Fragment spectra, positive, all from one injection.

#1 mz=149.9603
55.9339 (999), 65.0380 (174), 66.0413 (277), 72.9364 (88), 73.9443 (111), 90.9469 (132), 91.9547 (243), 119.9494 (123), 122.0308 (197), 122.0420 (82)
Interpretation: Probably not a sample metabolite as such: iron adduct ion, FeC2H6O4+. Retention time: 1.7 min.

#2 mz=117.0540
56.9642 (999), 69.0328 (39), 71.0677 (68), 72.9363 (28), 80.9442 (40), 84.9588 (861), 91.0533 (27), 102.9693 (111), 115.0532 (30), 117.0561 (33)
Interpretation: Tentative composition C5H9O3+. This spectrum alone may not be enough to confirm it. Some main peaks are unassigned, so the spectrum may be mixed. Retention time: 1.7 min.

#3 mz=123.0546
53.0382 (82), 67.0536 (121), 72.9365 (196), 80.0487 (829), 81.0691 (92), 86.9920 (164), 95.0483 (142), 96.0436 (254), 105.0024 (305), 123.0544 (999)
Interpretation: [M+H]+ of C6H6N2O; probably Nicotinamide, NC(=O)c1cccnc1 or a near isomer. Likely class: Pyridines and derivatives. Retention time: 1.7 min.
Annotated peaks: 123.0544: C6H7N2O+ precursor; 96.0436: C5H6NO+ (HCN lost); 80.0487: C5H6N+ (HNCO lost); 67.0536: C5H7+ (CN2O lost); 53.0382: C4H5+ (C2H2N2O lost)
Possible structures for C6H6N2O [M+H]+ (probability): Nicotinamide, NC(=O)c1cccnc1 43%; other 57%

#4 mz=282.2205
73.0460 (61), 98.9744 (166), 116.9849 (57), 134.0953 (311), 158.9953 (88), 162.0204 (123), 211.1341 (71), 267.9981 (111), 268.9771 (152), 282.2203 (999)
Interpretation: The ion is C20H28N+. Retention time: 1.7 min.

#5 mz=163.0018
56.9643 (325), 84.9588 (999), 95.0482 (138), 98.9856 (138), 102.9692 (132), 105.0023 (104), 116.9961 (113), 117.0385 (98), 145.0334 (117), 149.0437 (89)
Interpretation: Probably not a sample metabolite as such: calcium adduct ion, CaC2H7N2O4+. Retention time: 1.8 min.

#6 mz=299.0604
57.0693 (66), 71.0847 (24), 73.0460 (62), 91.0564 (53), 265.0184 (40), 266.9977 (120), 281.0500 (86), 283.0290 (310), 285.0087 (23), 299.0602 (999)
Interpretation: Losses from the precursor: H2O to 281.0500. Small ions: 71.0847 C5H11+, 57.0693 C4H9+. Retention time: 1.8 min.

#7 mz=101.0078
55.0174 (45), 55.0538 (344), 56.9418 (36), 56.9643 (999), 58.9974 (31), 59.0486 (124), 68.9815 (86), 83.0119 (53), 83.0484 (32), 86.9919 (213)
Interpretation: No confident match or formula. Retention time: 1.7 min.

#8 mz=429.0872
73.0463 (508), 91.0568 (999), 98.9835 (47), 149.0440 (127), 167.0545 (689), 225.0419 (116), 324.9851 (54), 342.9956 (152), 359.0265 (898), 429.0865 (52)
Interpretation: Reads as siloxane background ion. Retention time: 1.8 min.

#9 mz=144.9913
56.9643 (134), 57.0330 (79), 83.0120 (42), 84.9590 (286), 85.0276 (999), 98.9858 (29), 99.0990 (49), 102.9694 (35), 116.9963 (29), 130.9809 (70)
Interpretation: Unknown. Retention time: 1.7 min.

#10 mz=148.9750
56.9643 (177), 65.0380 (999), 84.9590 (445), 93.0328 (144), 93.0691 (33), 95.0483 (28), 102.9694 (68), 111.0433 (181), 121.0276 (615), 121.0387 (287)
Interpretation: Losses from the precursor: CH2O2 + H2O to 84.9590. Retention time: 1.8 min.

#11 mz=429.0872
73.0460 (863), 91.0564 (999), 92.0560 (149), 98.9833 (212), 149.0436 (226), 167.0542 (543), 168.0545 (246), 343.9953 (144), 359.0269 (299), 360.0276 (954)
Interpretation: Reads as siloxane background ion. A better scan would help confirm this. Retention time: 1.8 min.

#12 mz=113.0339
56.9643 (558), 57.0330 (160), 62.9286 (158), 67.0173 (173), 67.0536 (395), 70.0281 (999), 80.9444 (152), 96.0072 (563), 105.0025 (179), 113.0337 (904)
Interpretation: The ion is C4H5N2O2+. A better scan would help confirm this. Retention time: 1.8 min.

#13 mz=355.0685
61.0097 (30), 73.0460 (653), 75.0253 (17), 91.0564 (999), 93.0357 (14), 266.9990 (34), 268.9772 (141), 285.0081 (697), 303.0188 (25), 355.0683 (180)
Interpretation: Reads as siloxane background ion. Retention time: 1.8 min.

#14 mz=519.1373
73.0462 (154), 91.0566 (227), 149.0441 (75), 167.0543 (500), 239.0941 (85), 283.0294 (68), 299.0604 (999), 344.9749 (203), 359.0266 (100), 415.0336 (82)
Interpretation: Reads as siloxane background ion. Retention time: 1.6 min.

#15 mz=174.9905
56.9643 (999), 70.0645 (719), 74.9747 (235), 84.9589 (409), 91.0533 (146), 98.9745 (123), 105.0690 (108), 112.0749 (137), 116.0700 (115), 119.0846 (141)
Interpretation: Probably not a sample metabolite as such: calcium adduct ion, CaC4H7O5+. A better scan would help confirm this. Retention time: 1.6 min.

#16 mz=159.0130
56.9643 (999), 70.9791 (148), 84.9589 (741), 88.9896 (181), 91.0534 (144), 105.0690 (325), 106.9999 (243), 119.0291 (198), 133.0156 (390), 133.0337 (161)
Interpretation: Unknown. Retention time: 1.8 min.

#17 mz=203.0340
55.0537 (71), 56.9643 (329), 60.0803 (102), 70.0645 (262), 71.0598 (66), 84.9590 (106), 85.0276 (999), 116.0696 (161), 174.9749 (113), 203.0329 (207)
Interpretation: Small ions: 71.0598 C3H7N2+, 70.0645 C4H8N+. Often a marker: 70.0645 (proline immonium); isomers are possible. Retention time: 1.7 min.

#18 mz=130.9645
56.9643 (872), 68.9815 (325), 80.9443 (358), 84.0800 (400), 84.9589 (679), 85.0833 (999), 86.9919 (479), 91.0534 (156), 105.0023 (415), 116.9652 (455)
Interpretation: Losses from the precursor: CH2O2 to 84.9589, C2H2O3 to 56.9643. Retention time: 1.7 min.

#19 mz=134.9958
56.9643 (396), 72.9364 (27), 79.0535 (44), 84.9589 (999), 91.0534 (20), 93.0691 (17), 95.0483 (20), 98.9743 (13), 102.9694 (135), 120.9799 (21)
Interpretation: Probably not a sample metabolite as such: calcium adduct ion, CaC2H7O4+. Retention time: 1.7 min.

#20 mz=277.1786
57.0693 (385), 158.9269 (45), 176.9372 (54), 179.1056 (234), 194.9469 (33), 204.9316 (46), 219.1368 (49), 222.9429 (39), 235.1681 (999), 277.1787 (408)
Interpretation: [M+H]+ of C17H24O3; a weak lead is (2,6-ditert-butyl-4-formylphenyl) acetate, CC(=O)Oc1c(C(C)(C)C)cc(C=O)cc1C(C)(C)C or something close to it. Retention time: 1.8 min.
Annotated peaks: 277.1787: C17H25O3+ precursor; 235.1681: C15H23O2+ (C2H2O lost); 219.1368: C14H19O2+ (C3H6O lost); 179.1056: C11H15O2+ (C6H10O lost); 57.0693: C4H9+
Possible structures for C17H24O3 [M+H]+ (probability): (2,6-ditert-butyl-4-formylphenyl) acetate, CC(=O)Oc1c(C(C)(C)C)cc(C=O)cc1C(C)(C)C 29%; (2,4-ditert-butyl-6-formylphenyl) acetate, CC(=O)Oc1c(C=O)cc(C(C)(C)C)cc1C(C)(C)C 5%; (3,6-ditert-butyl-2-formylphenyl) acetate, CC(=O)Oc1c(C(C)(C)C)ccc(C(C)(C)C)c1C=O 3%; CC(=O)OC=C1C=C(C(C)(C)C)C(=O)C(C(C)(C)C)=C1 3%; other 60%

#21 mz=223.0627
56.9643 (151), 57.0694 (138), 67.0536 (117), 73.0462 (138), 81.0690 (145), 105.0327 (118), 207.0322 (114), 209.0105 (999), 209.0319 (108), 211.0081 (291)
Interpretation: Small ions: 81.0690 C6H9+, 67.0536 C5H7+, 57.0694 C4H9+. Retention time: 1.7 min.

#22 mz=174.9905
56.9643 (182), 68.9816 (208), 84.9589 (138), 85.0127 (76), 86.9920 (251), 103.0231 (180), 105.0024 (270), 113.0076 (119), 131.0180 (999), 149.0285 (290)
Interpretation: Probably not a sample metabolite as such: calcium adduct ion, CaC4H7O5+. A better scan would help confirm this. Retention time: 1.7 min.

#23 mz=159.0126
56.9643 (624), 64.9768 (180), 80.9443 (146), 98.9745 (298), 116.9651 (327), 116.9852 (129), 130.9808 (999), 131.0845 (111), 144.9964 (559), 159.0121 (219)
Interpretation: Losses from the precursor: C2H4 to 130.9808, C3H6 to 116.9651. Retention time: 1.6 min.

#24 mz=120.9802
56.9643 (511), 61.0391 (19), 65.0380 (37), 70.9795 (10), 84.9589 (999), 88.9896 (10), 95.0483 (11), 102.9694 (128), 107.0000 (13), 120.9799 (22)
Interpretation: Probably not a sample metabolite as such: calcium adduct ion, CaCH5O4+. Retention time: 1.7 min.

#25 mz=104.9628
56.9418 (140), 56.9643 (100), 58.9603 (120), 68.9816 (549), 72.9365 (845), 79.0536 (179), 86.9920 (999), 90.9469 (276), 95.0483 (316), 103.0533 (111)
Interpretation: Losses from the precursor: CH4O to 72.9365. Retention time: 1.7 min.

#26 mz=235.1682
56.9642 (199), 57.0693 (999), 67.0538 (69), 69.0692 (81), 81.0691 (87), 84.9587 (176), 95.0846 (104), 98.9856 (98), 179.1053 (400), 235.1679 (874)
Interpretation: [M+H]+ of C15H22O2; a weak lead is 3,5-Ditert-butyl-4-hydroxybenzaldehyde, CC(C)(C)c1cc(C=O)cc(C(C)(C)C)c1O or something close to it. Retention time: 1.7 min.
Annotated peaks: 235.1679: C15H23O2+ precursor; 179.1053: C11H15O2+ (C4H8 lost); 95.0846: C7H11+; 81.0691: C6H9+; 69.0692: C5H9+; 67.0538: C5H7+; 57.0693: C4H9+
Possible structures for C15H22O2 [M+H]+ (probability): 3,5-Ditert-butyl-4-hydroxybenzaldehyde, CC(C)(C)c1cc(C=O)cc(C(C)(C)C)c1O 35%; 3,5-Di-tert-butylsalicylaldehyde, CC(C)(C)c1cc(C=O)c(O)c(C(C)(C)C)c1 12%; other 53%

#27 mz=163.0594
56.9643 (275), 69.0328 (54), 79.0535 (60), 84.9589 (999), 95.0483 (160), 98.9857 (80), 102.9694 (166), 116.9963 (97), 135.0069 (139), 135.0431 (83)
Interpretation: Tentative composition C6H11O5+. Some main peaks are unassigned, so the spectrum may be mixed. Retention time: 1.7 min.

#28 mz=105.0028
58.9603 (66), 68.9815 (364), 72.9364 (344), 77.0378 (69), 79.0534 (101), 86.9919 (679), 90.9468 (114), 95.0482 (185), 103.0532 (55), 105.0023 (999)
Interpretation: Losses from the precursor: H2O to 86.9919, 2 H2O to 68.9815. Retention time: 1.8 min.

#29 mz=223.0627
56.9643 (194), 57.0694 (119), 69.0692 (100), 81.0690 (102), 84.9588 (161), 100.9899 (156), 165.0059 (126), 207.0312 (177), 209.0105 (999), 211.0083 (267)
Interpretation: Small ions: 81.0690 C6H9+, 69.0692 C5H9+, 57.0694 C4H9+. Retention time: 1.7 min.

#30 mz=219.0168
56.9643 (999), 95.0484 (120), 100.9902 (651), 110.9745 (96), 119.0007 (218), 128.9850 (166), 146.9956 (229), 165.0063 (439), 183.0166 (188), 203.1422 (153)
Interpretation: Losses from the precursor: C6H10O5 to 56.9643. Retention time: 1.7 min.

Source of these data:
Organism or sample type: Homo sapiens
Acquired on: Orbitrap Fusion Lumos
Method: C18 HSS T3, positive mode
Extract: cold ethanol protein precipitation
Material: plasma (NIST SRM 1950)
Title: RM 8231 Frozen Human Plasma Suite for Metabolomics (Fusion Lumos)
